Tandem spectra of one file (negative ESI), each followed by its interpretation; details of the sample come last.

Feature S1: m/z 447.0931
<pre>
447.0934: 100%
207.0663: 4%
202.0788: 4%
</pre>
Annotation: Ion formula C21H19O11-; adduct and structure open. This scan alone may not settle the call.
Peak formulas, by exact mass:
- 447.0934 C21H19O11- (precursor)
- 207.0663 C11H11O4-

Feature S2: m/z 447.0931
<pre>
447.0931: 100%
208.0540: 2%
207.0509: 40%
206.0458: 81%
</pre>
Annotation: Ion formula C21H19O11-; adduct and structure open. This scan alone may not settle the call.

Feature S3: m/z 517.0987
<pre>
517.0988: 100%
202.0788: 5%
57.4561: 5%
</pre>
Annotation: Best ion formula, uncertain: C24H21O13-. This scan alone may not settle the call.

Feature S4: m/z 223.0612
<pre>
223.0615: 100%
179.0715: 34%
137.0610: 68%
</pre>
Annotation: Ion formula C11H11O5-; adduct and structure open.
Peak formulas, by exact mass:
- 223.0615 C11H11O5- (precursor)
- 179.0715 C10H11O3-
- 137.0610 C8H9O2-

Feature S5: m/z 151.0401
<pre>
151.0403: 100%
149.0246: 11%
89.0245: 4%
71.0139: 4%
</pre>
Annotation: Likely formula C8H8O3 ([M-H]-, ion C8H7O3-).

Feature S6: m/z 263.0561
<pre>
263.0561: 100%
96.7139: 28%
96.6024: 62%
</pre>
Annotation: Ion formula C13H11O6-; adduct and structure open. This scan alone may not settle the call.

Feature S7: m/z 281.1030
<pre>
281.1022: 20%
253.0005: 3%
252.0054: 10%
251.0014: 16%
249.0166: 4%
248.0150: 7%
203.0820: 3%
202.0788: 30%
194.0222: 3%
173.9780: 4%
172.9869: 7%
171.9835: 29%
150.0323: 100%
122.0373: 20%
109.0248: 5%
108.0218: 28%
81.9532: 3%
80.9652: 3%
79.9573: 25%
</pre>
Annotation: Likely formula C14H18O6 ([M-H]-, ion C14H17O6-).
Peak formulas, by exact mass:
- 281.1022 C14H17O6- (precursor)
- 150.0323 C8H6O3-•
- 122.0373 C7H6O2-•
- 108.0218 C6H4O2-•

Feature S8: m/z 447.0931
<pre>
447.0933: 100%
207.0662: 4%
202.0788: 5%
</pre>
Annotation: Ion formula C21H19O11-; adduct and structure open. This scan alone may not settle the call.
Peak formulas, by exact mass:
- 447.0933 C21H19O11- (precursor)
- 207.0662 C11H11O4-
